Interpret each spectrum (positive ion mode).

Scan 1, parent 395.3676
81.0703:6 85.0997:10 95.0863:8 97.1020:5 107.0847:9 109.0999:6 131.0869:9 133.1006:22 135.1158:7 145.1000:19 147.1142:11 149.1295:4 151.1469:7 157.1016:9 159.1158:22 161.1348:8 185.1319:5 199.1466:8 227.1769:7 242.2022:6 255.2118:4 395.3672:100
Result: Tentative composition C29H47+. This scan alone may not settle the call. Retention time: 11.2 min.

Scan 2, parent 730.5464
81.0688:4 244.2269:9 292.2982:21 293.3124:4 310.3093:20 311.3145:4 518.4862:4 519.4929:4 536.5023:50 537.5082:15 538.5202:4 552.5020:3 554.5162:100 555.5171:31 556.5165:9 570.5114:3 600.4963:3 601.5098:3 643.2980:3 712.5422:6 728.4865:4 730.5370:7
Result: Tentatively CCCCCCC=CCCCCCCCCCC(O)C(COC1OC(C(=O)O)C(O)C(O)C1O)NC(=O)C(O)CCCCCCCCCCCC or a related isomer (C40H75NO10, [M+H]+). Class: Sphingolipids. (p = 0.65). Retention time: 11.2 min.
Ranked candidates for C40H75NO10 [M+H]+: CCCCCCC=CCCCCCCCCCC(O)C(COC1OC(C(=O)O)C(O)C(O)C1O)NC(=O)C(O)CCCCCCCCCCCC 65%; none of these 35%
Peak formulas, by exact mass: 554.5162: C34H68NO4+; 536.5023: C34H66NO3+; 310.3093: C20H40NO+; 244.2269: C14H30NO2+

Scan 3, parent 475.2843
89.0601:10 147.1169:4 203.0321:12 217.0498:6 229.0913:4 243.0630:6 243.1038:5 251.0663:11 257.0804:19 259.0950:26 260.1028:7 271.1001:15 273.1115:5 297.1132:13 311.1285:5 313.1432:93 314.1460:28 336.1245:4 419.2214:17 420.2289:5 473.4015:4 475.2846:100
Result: Precursor loses C4H8 to 419.2214. Low-mass fragments fit 89.0601 C4H9O2+. Retention time: 11.1 min.

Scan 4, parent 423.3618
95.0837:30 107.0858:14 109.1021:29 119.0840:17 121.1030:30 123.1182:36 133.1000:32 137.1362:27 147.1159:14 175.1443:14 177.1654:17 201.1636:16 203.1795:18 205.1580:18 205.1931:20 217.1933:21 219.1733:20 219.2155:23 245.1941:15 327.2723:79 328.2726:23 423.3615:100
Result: The ion is C30H47O+. This scan alone may not settle the call. Retention time: 11.2 min.

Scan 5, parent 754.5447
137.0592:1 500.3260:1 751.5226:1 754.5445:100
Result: Tentative composition C40H77NNaO10+. This scan alone may not settle the call. Retention time: 11.1 min.

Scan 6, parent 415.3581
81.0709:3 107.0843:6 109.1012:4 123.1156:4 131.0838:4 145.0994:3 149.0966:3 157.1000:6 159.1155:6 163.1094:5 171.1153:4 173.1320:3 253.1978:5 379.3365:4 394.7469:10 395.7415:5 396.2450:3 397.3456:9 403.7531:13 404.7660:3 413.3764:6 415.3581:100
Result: Tentative composition C28H47O2+. Retention time: 11.1 min.

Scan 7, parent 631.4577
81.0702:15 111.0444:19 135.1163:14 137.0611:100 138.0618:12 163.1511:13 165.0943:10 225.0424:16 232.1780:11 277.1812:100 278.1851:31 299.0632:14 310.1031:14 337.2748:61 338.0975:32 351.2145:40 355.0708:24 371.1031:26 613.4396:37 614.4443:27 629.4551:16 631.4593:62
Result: Tentative composition C38H63O7+. This scan alone may not settle the call. Retention time: 11.0 min.

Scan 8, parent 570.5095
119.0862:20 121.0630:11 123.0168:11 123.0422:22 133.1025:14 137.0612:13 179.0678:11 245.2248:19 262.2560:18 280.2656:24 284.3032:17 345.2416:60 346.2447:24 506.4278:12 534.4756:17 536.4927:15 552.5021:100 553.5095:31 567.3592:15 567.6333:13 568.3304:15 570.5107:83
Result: Tentative composition C34H68NO5+. This scan alone may not settle the call. Retention time: 11.1 min.

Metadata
Organism: Citrus sinensis
MS platform: maXis 4G
Preparation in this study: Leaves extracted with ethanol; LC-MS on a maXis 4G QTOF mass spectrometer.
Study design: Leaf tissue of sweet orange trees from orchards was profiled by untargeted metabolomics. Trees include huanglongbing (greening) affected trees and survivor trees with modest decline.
Material: leaf
Extract: ethanol
Method: maXis 4G LC-MS
Project: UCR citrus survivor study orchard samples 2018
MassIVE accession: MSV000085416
